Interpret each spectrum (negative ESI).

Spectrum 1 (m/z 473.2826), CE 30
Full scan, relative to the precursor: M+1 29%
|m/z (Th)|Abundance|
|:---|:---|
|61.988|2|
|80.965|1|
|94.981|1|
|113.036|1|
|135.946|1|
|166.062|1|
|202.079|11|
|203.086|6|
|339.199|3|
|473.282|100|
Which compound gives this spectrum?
Formula candidates: C27H41N2O3S- (score 0.11, explains 87%). RT 9.6 min.

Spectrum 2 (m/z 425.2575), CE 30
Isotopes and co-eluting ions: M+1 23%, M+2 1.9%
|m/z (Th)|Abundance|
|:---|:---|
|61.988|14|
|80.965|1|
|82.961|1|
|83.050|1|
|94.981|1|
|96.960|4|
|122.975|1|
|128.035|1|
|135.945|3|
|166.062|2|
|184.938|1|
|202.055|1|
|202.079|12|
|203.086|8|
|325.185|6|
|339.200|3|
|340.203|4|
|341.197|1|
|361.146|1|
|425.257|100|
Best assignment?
Formula candidates: C22H38N2O4P- (score 0.13, explains 67%). RT 9.6 min.

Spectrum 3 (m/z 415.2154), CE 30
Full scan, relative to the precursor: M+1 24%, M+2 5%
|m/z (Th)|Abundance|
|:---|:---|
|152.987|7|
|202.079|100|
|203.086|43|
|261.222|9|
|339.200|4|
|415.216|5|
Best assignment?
Formula candidates: C22H31N4O2S- (score 0.10, explains 100%). RT 9.6 min.

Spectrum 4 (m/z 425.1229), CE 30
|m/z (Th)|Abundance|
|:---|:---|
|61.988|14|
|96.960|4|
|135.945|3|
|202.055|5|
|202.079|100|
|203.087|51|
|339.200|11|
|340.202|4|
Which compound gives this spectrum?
Formula candidates: C17H22N4O7P- (score 0.14, explains 65%). The spectrum may be mixed. RT 9.6 min.

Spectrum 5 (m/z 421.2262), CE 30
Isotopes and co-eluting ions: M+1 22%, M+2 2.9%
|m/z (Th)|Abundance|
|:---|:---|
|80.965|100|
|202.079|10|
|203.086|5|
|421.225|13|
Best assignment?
[M-H]- of C20H38O7S; probably Docusate, CCCCC(CC)COC(=O)CC(C(=O)OCC(CC)CCCC)S(=O)(=O)O or a near isomer. Likely class: Fatty Acyls. Estimated probability 0.81. RT 9.6 min.
Peak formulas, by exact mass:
  80.965 HO3S-
  421.225 C20H37O7S- precursor
Chance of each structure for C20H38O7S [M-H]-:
  Docusate, CCCCC(CC)COC(=O)CC(C(=O)OCC(CC)CCCC)S(=O)(=O)O: 29%
  1,4-dioctoxy-1,4-dioxobutane-2-sulfonic acid, CCCCCCCCOC(=O)CC(C(=O)OCCCCCCCC)S(=O)(=O)O: 6%
  1,4-di(octan-4-yloxy)-1,4-dioxobutane-2-sulfonic acid, CCCCC(CCC)OC(=O)CC(C(=O)OC(CCC)CCCC)S(=O)(=O)O: 5%
  2,3-bis(2-ethylhexyl)-2-sulfobutanedioic acid, CCCCC(CC)CC(C(=O)O)C(CC(CC)CCCC)(C(=O)O)S(=O)(=O)O: 4%
  1,4-di(octan-3-yloxy)-1,4-dioxobutane-2-sulfonic acid, CCCCCC(CC)OC(=O)CC(C(=O)OC(CC)CCCCC)S(=O)(=O)O: 4%
  other: 52%

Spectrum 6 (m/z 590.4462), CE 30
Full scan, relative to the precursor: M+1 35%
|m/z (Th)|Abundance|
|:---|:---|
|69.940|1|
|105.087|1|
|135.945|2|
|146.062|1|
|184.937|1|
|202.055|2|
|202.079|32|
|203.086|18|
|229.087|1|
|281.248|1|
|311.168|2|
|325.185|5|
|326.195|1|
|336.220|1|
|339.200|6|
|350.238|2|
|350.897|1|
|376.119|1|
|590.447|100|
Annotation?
Formula candidates: C32H64NO6S- (score 0.10, explains 55%). RT 9.6 min.

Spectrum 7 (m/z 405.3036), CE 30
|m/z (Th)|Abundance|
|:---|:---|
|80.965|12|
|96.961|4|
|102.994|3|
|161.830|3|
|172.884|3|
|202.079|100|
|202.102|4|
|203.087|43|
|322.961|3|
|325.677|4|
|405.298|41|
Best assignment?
Formula candidates: C22H45O4S- (score 0.15, explains 58%). The spectrum may be mixed. RT 9.6 min.

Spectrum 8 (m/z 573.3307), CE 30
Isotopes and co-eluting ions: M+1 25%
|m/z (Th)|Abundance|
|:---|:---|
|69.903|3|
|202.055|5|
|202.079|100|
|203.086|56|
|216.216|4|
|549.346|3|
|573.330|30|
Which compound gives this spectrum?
Formula candidates: C28H50N2O8P- (score 0.11, explains 78%). RT 9.6 min.

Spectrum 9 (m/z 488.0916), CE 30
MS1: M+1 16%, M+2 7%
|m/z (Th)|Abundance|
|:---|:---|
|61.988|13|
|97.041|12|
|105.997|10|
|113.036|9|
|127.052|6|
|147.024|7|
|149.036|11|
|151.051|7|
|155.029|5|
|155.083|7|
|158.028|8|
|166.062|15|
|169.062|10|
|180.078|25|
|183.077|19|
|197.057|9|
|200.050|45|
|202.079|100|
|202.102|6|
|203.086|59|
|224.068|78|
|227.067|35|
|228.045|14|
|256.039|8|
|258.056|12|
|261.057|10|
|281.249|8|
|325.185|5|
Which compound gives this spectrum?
No annotation. RT 9.6 min.

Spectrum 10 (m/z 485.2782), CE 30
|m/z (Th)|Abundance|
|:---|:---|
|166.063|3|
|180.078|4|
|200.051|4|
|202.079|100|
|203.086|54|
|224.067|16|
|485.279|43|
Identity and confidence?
Formula candidates: C22H45O9S- (score 0.15, explains 83%). The spectrum may be mixed. RT 9.6 min.

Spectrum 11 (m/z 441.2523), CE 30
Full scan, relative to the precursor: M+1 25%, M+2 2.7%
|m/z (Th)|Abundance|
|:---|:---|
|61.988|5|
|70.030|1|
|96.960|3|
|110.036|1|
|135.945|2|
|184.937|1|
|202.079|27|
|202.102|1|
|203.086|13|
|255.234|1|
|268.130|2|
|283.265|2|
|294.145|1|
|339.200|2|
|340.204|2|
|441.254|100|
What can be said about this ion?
Formula candidates: C22H38N2O5P- (score 0.28, explains 65%). RT 9.6 min.

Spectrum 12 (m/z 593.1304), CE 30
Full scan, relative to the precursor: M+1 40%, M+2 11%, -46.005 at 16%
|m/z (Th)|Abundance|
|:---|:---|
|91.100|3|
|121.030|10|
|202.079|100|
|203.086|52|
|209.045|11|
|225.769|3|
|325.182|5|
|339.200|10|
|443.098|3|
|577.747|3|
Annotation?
Formula candidates: C30H25O13- (score 0.81, explains 76%); C22H31N2O13P2- (score 0.19, explains 85%). Under C30H25O13-: fragments: 209.045 C10H9O5-, 121.030 C7H5O2-. RT 9.6 min.

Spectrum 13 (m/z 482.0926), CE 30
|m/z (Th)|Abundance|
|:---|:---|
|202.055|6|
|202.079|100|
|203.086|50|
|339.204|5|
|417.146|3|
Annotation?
Formula candidates: C24H22NO6P2- (score 0.41, explains 66%). The spectrum may be mixed. RT 9.6 min.

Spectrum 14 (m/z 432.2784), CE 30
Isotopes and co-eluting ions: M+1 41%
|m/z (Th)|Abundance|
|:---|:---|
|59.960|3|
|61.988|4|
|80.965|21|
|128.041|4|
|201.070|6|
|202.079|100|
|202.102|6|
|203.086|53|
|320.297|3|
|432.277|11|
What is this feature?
Formula candidates: C22H42NO5S- (score 0.84, explains 82%). RT 9.6 min.

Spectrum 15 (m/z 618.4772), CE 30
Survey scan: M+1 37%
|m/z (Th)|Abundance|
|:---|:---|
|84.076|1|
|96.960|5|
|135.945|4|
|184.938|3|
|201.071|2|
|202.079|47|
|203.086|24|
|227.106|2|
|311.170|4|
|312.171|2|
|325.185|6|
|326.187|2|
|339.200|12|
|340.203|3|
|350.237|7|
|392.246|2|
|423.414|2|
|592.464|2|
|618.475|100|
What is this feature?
Formula candidates: C34H68NO6S- (score 0.38, explains 69%). RT 9.6 min.

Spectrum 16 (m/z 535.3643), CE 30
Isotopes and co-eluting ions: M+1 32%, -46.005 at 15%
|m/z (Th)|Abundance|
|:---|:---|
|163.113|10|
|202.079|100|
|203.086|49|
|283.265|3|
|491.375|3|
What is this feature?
Formula candidates: C31H51O7- (score 0.86, explains 88%). RT 9.6 min.

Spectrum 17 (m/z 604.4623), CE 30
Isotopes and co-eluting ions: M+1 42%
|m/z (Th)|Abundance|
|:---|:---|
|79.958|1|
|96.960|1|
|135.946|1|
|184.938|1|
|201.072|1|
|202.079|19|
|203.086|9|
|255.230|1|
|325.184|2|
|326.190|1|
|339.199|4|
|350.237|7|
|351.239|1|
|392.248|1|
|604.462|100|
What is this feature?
Likely formula C33H67NO6S ([M-H]-, ion C33H66NO6S-). RT 9.6 min.

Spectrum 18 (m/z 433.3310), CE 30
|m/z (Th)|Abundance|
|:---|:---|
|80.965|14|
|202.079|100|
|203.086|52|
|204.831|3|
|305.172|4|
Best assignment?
Formula candidates: C27H45O4- (score 0.31, explains 70%). The spectrum may be mixed. RT 9.6 min.

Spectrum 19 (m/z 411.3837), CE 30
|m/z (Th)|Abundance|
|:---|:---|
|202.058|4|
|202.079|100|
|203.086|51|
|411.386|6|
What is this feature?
Best ion formula, uncertain: C26H51O3-. The spectrum may be mixed. RT 9.6 min.

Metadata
Instrument: Thermo Orbitrap Exploris 120
Run type: pooled QC
Run details: material: Tumor cells; chromatography: HILIC; ACQUITY UPLC BEH Amide (150 x 2.1 mm, 1.7 μm)
Title: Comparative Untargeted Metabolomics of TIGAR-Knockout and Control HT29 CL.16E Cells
